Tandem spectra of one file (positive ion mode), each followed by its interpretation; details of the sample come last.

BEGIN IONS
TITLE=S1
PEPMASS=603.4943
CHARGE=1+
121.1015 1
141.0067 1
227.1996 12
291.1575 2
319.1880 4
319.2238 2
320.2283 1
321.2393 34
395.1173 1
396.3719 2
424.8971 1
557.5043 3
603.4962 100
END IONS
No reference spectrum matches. No formula scored well. Observed at 515 s.

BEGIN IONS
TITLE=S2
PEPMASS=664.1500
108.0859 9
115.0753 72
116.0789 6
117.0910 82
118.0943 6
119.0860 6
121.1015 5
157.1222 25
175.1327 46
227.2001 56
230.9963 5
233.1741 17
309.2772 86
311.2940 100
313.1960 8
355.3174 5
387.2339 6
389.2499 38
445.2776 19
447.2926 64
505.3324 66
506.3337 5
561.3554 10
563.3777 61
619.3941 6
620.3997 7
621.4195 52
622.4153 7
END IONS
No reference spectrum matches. No formula scored well. Fragments with one fitting formula: 157.1222 C9H17O2+, 119.0860 C9H11+, 117.0910 C6H13O2+, 115.0753 C6H11O2+. Observed at 518 s.

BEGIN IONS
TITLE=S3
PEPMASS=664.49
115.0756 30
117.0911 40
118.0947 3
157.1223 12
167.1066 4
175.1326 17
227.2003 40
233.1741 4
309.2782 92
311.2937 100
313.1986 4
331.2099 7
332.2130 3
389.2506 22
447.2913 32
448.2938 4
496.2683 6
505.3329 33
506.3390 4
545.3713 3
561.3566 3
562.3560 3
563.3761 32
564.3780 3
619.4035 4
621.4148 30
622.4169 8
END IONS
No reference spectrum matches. No formula scored well. Fragments with one fitting formula: 157.1223 C9H17O2+, 117.0911 C6H13O2+, 115.0756 C6H11O2+. Observed at 518 s.

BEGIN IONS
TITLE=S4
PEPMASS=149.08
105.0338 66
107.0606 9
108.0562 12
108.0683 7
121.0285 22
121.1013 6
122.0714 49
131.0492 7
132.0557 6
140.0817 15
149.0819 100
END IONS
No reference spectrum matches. No formula scored well. Observed at 519 s.

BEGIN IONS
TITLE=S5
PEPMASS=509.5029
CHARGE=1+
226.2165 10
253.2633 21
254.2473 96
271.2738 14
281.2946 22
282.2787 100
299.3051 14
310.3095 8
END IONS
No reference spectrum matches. No formula scored well. Observed at 522 s.

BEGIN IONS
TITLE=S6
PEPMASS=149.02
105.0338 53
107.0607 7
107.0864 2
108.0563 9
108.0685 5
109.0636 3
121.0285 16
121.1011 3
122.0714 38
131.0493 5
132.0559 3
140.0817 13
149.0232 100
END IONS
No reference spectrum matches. No formula scored well. Observed at 525 s.

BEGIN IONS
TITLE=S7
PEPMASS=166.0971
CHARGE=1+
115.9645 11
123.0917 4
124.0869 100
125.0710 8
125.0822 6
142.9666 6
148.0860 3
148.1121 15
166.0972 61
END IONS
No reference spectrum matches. No formula scored well. Fragments with one fitting formula: 125.0822 C5H9N4+, 125.0710 C6H9N2O+, 124.0869 C6H10N3+. Observed at 526 s.

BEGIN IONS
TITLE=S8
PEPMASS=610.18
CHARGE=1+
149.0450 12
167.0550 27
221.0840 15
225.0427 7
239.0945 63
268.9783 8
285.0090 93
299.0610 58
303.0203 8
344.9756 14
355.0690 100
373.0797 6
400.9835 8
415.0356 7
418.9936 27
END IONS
Likely siloxane background ion. (p = 0.95). Observed at 526 s.

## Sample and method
The study covers: Homo sapiens, Felis catus
Mass spectrometer: qExactive
Method: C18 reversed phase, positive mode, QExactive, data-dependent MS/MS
Extract: 70% methanol swab extract
Title: Fermentation Festival Samples GNPS
